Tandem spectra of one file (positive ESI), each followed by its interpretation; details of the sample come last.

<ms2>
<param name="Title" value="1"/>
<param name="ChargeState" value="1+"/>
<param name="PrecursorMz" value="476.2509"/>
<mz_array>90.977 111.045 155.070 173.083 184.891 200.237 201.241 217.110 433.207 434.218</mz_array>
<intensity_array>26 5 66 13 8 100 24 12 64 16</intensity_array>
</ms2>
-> By mass alone: 111.045 C6H7O2+. Candidate ion formulas, none certain: C22H38NO10+ (67% of fragment height). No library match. RT = 10.8 min

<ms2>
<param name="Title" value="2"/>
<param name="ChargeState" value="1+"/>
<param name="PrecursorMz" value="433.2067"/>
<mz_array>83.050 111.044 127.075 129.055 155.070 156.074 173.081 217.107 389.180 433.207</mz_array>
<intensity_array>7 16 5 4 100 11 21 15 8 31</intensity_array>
<assignment>"C5H7O+" "C6H7O2+" "C7H11O2+" "C6H9O3+" "" "" "" "C10H17O5+" "C18H29O9+ (C2H4O lost)" "precursor"</assignment>
</ms2>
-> Tentatively 1,4,7,14,17,20-hexaoxacyclohexacosane-8,13,21,26-tetrone, O=C1CCCCC(=O)OCCOCCOC(=O)CCCCC(=O)OCCOCCO1 (C20H32O10, [M+H]+). Likely class: Carboxylic acids and derivatives. RT = 10.6 min.
Possible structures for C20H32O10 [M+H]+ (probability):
  67% 1,4,7,14,17,20-hexaoxacyclohexacosane-8,13,21,26-tetrone, O=C1CCCCC(=O)OCCOCCOC(=O)CCCCC(=O)OCCOCCO1
  33% other

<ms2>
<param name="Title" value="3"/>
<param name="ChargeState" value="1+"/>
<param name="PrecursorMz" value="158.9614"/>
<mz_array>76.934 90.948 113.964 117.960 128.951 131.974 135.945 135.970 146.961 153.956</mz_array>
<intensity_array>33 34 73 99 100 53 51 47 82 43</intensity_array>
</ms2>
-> Likely inorganic or metal-containing ion. RT = 11.0 min

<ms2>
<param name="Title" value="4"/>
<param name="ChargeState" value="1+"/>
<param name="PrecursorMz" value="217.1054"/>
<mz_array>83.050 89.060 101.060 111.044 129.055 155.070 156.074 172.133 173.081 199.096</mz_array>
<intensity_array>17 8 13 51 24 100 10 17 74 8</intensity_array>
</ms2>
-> By mass alone: 89.060 C4H9O2+. No formula scored well. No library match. RT = 10.9 min

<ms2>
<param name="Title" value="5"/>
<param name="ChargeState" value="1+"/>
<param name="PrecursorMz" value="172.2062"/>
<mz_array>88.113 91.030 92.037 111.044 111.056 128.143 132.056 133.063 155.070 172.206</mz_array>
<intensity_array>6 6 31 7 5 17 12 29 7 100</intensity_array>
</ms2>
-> Ion formula probably C11H26N+. This scan alone may not settle the call. RT = 10.7 min

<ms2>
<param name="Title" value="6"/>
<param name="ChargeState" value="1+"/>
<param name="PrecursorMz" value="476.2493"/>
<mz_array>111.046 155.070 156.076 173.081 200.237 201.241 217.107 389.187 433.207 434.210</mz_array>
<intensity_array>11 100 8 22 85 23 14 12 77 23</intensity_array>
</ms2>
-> By mass alone: 111.046 C6H7O2+. Candidate ion formulas, none certain: C22H38NO10+ (76% of fragment height). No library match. RT = 10.5 min

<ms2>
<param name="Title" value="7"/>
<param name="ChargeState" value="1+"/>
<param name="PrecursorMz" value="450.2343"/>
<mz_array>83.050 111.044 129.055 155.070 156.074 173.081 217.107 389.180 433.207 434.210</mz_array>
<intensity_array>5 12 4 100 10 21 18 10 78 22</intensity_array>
<assignment>"C5H7O+" "C6H7O2+" "C6H9O3+" "" "" "" "C10H17O5+" "C18H29O9+ (C2H7NO lost)" "C20H33O10+ (NH3 lost)" ""</assignment>
</ms2>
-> Likely 1,4,7,14,17,20-hexaoxacyclohexacosane-8,13,21,26-tetrone, O=C1CCCCC(=O)OCCOCCOC(=O)CCCCC(=O)OCCOCCO1 (C20H32O10, [M+NH4]+). RT = 10.8 min.
Possible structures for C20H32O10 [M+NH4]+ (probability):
  74% 1,4,7,14,17,20-hexaoxacyclohexacosane-8,13,21,26-tetrone, O=C1CCCCC(=O)OCCOCCOC(=O)CCCCC(=O)OCCOCCO1
  26% other

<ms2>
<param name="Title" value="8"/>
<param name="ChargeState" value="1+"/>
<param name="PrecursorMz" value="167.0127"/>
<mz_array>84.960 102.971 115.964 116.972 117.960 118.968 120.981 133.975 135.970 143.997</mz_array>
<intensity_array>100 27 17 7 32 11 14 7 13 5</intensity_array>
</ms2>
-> Likely inorganic or metal-containing ion. RT = 11.0 min

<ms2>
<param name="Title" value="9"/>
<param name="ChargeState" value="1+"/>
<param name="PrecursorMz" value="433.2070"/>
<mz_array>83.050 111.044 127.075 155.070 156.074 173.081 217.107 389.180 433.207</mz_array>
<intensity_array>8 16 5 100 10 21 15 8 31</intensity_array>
<assignment>"C5H7O+" "C6H7O2+" "C7H11O2+" "" "" "" "C10H17O5+" "C18H29O9+ (C2H4O lost)" "precursor"</assignment>
</ms2>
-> Tentatively 1,4,7,14,17,20-hexaoxacyclohexacosane-8,13,21,26-tetrone, O=C1CCCCC(=O)OCCOCCOC(=O)CCCCC(=O)OCCOCCO1 (C20H32O10, [M+H]+). Likely class: Carboxylic acids and derivatives. RT = 10.9 min.
Possible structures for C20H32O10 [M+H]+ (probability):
  67% 1,4,7,14,17,20-hexaoxacyclohexacosane-8,13,21,26-tetrone, O=C1CCCCC(=O)OCCOCCOC(=O)CCCCC(=O)OCCOCCO1
  33% other

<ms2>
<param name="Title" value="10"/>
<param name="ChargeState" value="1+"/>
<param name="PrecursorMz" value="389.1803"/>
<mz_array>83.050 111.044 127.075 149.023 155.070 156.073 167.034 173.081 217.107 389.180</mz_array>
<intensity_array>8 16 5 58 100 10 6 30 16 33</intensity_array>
<assignment>"C5H7O+" "C6H7O2+" "C7H11O2+" "C8H5O3+" "" "" "C8H7O4+" "" "C10H17O5+" "precursor"</assignment>
</ms2>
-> Tentatively 1,4,7,14,17-pentaoxacyclotricosane-8,13,18,23-tetrone, O=C1CCCCC(=O)OCCOC(=O)CCCCC(=O)OCCOCCO1 (C18H28O9, [M+H]+). RT = 10.5 min.
Possible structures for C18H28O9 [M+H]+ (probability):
  65% 1,4,7,14,17-pentaoxacyclotricosane-8,13,18,23-tetrone, O=C1CCCCC(=O)OCCOC(=O)CCCCC(=O)OCCOCCO1
  35% other

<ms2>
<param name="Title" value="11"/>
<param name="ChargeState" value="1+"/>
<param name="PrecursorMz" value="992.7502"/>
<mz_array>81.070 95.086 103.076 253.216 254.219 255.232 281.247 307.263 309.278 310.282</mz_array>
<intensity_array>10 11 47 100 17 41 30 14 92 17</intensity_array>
<assignment>"C6H9+" "C7H11+" "C5H11O2+" "C16H29O2+" "" "C16H31O2+" "C18H33O2+" "C20H35O2+" "C20H37O2+" ""</assignment>
</ms2>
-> Ion formula probably C50H106NO17+. This spectrum alone may not be enough to confirm it. RT = 10.5 min.
Possible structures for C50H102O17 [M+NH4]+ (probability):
  23% CCCCCCCCCCCCCCCCCCOCCOCCOCCOCCOCCOCCOCCOCCOCCOCCOCCOCCOCCOCCOCCOCCO
  77% other

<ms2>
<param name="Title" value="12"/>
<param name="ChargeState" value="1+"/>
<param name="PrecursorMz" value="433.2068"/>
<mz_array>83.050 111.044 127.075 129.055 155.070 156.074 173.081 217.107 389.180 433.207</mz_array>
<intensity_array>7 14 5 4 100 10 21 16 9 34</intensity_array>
<assignment>"C5H7O+" "C6H7O2+" "C7H11O2+" "C6H9O3+" "" "" "" "C10H17O5+" "C18H29O9+ (C2H4O lost)" "precursor"</assignment>
</ms2>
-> Tentatively 1,4,7,14,17,20-hexaoxacyclohexacosane-8,13,21,26-tetrone, O=C1CCCCC(=O)OCCOCCOC(=O)CCCCC(=O)OCCOCCO1 (C20H32O10, [M+H]+). Likely class: Carboxylic acids and derivatives. RT = 10.7 min.
Possible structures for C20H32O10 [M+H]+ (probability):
  67% 1,4,7,14,17,20-hexaoxacyclohexacosane-8,13,21,26-tetrone, O=C1CCCCC(=O)OCCOCCOC(=O)CCCCC(=O)OCCOCCO1
  33% other

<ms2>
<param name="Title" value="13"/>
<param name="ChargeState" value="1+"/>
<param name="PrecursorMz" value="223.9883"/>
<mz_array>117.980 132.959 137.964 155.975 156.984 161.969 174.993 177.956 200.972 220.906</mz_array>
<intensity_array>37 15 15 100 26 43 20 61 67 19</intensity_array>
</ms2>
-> Likely inorganic or metal-containing ion. RT = 10.9 min

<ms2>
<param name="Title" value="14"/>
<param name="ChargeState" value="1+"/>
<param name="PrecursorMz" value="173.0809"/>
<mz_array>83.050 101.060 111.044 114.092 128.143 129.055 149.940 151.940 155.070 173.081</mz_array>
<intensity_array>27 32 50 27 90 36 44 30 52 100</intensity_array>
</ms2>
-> The ion is C8H13O4+. This scan alone may not settle the call. RT = 11.0 min

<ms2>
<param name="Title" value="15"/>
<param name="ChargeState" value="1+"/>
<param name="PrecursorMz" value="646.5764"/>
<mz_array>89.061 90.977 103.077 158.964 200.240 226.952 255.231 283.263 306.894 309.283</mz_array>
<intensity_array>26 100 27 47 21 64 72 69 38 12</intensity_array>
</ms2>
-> Likely inorganic or metal-containing ion. This scan alone may not settle the call. RT = 10.8 min

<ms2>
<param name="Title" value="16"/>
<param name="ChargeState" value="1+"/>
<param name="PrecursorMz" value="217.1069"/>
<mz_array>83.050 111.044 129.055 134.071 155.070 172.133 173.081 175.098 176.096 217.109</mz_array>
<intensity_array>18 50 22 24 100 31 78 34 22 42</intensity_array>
<assignment>"C5H7O+" "" "C7H8NNa+•" "C7H8N3+ (C2H6NNaO lost)" "" "" "" "C9H11N4+ (H3NaO lost)" "" "precursor"</assignment>
</ms2>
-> Ion formula probably C9H14N4NaO+. Likely class: Carboxylic acids and derivatives. RT = 10.7 min

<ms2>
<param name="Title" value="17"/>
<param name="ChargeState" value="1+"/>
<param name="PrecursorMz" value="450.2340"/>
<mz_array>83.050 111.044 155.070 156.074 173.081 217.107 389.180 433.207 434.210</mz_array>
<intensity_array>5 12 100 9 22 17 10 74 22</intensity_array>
<assignment>"C5H7O+" "C6H7O2+" "" "" "" "C10H17O5+" "C18H29O9+ (C2H7NO lost)" "C20H33O10+ (NH3 lost)" ""</assignment>
</ms2>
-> Likely 1,4,7,14,17,20-hexaoxacyclohexacosane-8,13,21,26-tetrone, O=C1CCCCC(=O)OCCOCCOC(=O)CCCCC(=O)OCCOCCO1 (C20H32O10, [M+NH4]+). RT = 10.6 min.
Possible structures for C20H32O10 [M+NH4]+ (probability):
  74% 1,4,7,14,17,20-hexaoxacyclohexacosane-8,13,21,26-tetrone, O=C1CCCCC(=O)OCCOCCOC(=O)CCCCC(=O)OCCOCCO1
  26% other

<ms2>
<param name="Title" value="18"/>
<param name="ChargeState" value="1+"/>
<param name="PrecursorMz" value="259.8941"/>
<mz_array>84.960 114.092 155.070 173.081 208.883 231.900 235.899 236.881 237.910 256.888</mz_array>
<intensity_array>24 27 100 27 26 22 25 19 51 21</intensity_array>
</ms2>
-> Likely inorganic or metal-containing ion. RT = 11.0 min

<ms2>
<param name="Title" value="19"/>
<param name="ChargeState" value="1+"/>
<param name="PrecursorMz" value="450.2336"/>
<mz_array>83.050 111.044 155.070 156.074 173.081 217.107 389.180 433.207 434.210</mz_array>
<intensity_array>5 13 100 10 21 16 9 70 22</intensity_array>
<assignment>"C5H7O+" "C6H7O2+" "" "" "" "C10H17O5+" "C18H29O9+ (C2H7NO lost)" "C20H33O10+ (NH3 lost)" ""</assignment>
</ms2>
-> Likely 1,4,7,14,17,20-hexaoxacyclohexacosane-8,13,21,26-tetrone, O=C1CCCCC(=O)OCCOCCOC(=O)CCCCC(=O)OCCOCCO1 (C20H32O10, [M+NH4]+). Likely class: Carboxylic acids and derivatives. RT = 10.5 min.
Possible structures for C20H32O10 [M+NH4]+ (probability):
  74% 1,4,7,14,17,20-hexaoxacyclohexacosane-8,13,21,26-tetrone, O=C1CCCCC(=O)OCCOCCOC(=O)CCCCC(=O)OCCOCCO1
  26% other

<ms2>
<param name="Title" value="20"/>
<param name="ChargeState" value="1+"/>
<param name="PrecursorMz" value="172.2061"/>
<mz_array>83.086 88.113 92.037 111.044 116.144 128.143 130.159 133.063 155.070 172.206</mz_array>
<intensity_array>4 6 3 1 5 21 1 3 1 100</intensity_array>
<assignment>"C6H11+ (C5H15N lost)" "C5H14N+ (C6H12 lost)" "" "" "C7H18N+ (C4H8 lost)" "C8H18N+ (C3H8 lost)" "C8H20N+ (C3H6 lost)" "" "" "precursor"</assignment>
</ms2>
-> Likely formula C11H25N ([M+H]+, ion C11H26N+). Likely class: Organonitrogen compounds. RT = 10.8 min

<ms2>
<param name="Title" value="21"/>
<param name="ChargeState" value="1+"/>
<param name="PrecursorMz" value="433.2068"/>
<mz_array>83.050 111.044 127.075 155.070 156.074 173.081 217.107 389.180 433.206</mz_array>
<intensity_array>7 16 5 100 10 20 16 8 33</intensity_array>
<assignment>"C5H7O+" "C6H7O2+" "C7H11O2+" "" "" "" "C10H17O5+" "C18H29O9+ (C2H4O lost)" "precursor"</assignment>
</ms2>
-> Tentatively 1,4,7,14,17,20-hexaoxacyclohexacosane-8,13,21,26-tetrone, O=C1CCCCC(=O)OCCOCCOC(=O)CCCCC(=O)OCCOCCO1 (C20H32O10, [M+H]+). Likely class: Carboxylic acids and derivatives. RT = 10.5 min.
Possible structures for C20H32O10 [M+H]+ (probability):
  67% 1,4,7,14,17,20-hexaoxacyclohexacosane-8,13,21,26-tetrone, O=C1CCCCC(=O)OCCOCCOC(=O)CCCCC(=O)OCCOCCO1
  33% other

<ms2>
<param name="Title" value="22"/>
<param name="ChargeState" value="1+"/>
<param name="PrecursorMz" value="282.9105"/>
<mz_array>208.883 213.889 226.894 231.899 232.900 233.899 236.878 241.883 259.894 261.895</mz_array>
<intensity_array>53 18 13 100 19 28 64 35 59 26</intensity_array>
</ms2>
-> Likely inorganic or metal-containing ion. RT = 11.0 min

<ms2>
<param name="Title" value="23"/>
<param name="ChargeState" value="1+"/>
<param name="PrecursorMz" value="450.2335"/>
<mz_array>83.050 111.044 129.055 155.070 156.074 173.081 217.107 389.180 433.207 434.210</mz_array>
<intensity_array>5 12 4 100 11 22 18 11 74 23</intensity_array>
<assignment>"C5H7O+" "C6H7O2+" "C6H9O3+" "" "" "" "C10H17O5+" "C18H29O9+ (C2H7NO lost)" "C20H33O10+ (NH3 lost)" ""</assignment>
</ms2>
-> Likely 1,4,7,14,17,20-hexaoxacyclohexacosane-8,13,21,26-tetrone, O=C1CCCCC(=O)OCCOCCOC(=O)CCCCC(=O)OCCOCCO1 (C20H32O10, [M+NH4]+). Likely class: Carboxylic acids and derivatives. RT = 10.7 min.
Possible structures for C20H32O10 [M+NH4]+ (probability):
  74% 1,4,7,14,17,20-hexaoxacyclohexacosane-8,13,21,26-tetrone, O=C1CCCCC(=O)OCCOCCOC(=O)CCCCC(=O)OCCOCCO1
  26% other

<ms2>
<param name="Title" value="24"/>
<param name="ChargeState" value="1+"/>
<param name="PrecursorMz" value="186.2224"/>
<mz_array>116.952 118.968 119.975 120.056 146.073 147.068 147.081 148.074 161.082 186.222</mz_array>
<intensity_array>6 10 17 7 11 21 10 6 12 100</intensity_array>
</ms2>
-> Ion formula probably C12H28N+. May be an in-source fragment. RT = 10.6 min

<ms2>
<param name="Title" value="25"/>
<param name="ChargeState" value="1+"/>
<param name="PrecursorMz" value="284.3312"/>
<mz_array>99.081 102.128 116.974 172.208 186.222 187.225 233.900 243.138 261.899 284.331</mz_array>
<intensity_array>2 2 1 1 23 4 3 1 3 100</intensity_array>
<assignment>"" "C6H16N+" "" "" "C12H28N+ (C7H14 lost)" "" "" "" "" "precursor"</assignment>
</ms2>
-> Ion formula probably C19H42N+. This scan alone may not settle the call. RT = 10.4 min

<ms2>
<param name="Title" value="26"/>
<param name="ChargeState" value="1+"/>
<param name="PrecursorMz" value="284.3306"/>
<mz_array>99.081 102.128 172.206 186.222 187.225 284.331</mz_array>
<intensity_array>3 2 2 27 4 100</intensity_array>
<assignment>"" "C6H16N+" "C11H26N+" "C12H28N+ (C7H14 lost)" "" "precursor"</assignment>
</ms2>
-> Ion formula probably C19H42N+. RT = 10.8 min

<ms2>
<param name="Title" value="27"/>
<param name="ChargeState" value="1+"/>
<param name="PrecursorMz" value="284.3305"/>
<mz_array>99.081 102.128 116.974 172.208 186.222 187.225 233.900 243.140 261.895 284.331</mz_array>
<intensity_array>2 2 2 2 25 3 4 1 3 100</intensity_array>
<assignment>"" "C6H16N+" "" "" "C12H28N+ (C7H14 lost)" "" "" "" "" "precursor"</assignment>
</ms2>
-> Ion formula probably C19H42N+. This scan alone may not settle the call. RT = 10.6 min

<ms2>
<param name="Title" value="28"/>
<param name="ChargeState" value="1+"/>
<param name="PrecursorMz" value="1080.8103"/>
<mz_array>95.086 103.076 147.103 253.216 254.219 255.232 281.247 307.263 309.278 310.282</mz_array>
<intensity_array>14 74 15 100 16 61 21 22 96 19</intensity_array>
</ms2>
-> By mass alone: 95.086 C7H11+. No formula scored well. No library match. RT = 10.5 min

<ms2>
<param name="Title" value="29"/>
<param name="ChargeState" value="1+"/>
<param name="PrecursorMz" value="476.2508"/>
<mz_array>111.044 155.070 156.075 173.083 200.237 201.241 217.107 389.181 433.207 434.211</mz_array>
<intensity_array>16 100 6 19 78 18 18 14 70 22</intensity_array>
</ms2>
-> Candidate ion formulas, none certain: C22H38NO10+ (77% of fragment height). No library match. RT = 10.6 min

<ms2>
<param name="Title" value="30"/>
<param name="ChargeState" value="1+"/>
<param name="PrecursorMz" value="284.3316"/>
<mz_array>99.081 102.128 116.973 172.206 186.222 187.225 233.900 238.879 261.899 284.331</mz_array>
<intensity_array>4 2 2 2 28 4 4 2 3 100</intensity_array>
<assignment>"" "C6H16N+" "" "C11H26N+" "C12H28N+ (C7H14 lost)" "" "" "" "" "precursor"</assignment>
</ms2>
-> Ion formula probably C19H42N+. This scan alone may not settle the call. RT = 10.7 min

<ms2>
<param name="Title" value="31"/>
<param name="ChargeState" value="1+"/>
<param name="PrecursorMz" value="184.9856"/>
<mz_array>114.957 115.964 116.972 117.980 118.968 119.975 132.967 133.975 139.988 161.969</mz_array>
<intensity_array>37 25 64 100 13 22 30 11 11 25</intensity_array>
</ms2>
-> Likely inorganic or metal-containing ion. RT = 10.9 min

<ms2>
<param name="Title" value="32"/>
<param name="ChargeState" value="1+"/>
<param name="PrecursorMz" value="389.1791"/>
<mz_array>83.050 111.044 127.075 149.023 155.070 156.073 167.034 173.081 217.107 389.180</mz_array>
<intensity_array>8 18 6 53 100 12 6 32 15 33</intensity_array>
<assignment>"C5H7O+" "C6H7O2+" "C7H11O2+" "C8H5O3+" "" "" "C8H7O4+" "" "C10H17O5+" "precursor"</assignment>
</ms2>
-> Tentatively 1,4,7,14,17-pentaoxacyclotricosane-8,13,18,23-tetrone, O=C1CCCCC(=O)OCCOC(=O)CCCCC(=O)OCCOCCO1 (C18H28O9, [M+H]+). RT = 10.6 min.
Possible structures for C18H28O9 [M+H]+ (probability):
  65% 1,4,7,14,17-pentaoxacyclotricosane-8,13,18,23-tetrone, O=C1CCCCC(=O)OCCOC(=O)CCCCC(=O)OCCOCCO1
  35% other

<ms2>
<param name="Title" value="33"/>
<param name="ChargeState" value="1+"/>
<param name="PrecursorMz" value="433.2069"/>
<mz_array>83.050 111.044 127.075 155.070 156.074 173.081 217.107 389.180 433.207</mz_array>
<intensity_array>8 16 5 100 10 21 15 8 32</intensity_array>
<assignment>"C5H7O+" "C6H7O2+" "C7H11O2+" "" "" "" "C10H17O5+" "C18H29O9+ (C2H4O lost)" "precursor"</assignment>
</ms2>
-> Tentatively 1,4,7,14,17,20-hexaoxacyclohexacosane-8,13,21,26-tetrone, O=C1CCCCC(=O)OCCOCCOC(=O)CCCCC(=O)OCCOCCO1 (C20H32O10, [M+H]+). Likely class: Carboxylic acids and derivatives. RT = 11.0 min.
Possible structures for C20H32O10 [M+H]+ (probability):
  67% 1,4,7,14,17,20-hexaoxacyclohexacosane-8,13,21,26-tetrone, O=C1CCCCC(=O)OCCOCCOC(=O)CCCCC(=O)OCCOCCO1
  33% other

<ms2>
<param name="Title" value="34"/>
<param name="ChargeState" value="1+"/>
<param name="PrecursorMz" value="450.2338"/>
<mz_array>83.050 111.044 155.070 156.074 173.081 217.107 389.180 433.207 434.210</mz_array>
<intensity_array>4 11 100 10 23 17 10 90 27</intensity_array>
<assignment>"C5H7O+" "C6H7O2+" "" "" "" "C10H17O5+" "C18H29O9+ (C2H7NO lost)" "C20H33O10+ (NH3 lost)" ""</assignment>
</ms2>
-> Likely 1,4,7,14,17,20-hexaoxacyclohexacosane-8,13,21,26-tetrone, O=C1CCCCC(=O)OCCOCCOC(=O)CCCCC(=O)OCCOCCO1 (C20H32O10, [M+NH4]+). Likely class: Carboxylic acids and derivatives. RT = 10.9 min.
Possible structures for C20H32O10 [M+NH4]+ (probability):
  74% 1,4,7,14,17,20-hexaoxacyclohexacosane-8,13,21,26-tetrone, O=C1CCCCC(=O)OCCOCCOC(=O)CCCCC(=O)OCCOCCO1
  26% other

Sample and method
Organism or sample type: Homo sapiens
Mass spectrometer: Q Exactive
Preparation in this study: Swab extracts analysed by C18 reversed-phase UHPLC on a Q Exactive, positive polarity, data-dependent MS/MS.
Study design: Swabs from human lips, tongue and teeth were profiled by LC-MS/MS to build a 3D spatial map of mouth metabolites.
Material: mouth swab
Method: C18 RP-UHPLC, Q Exactive, positive mode
Data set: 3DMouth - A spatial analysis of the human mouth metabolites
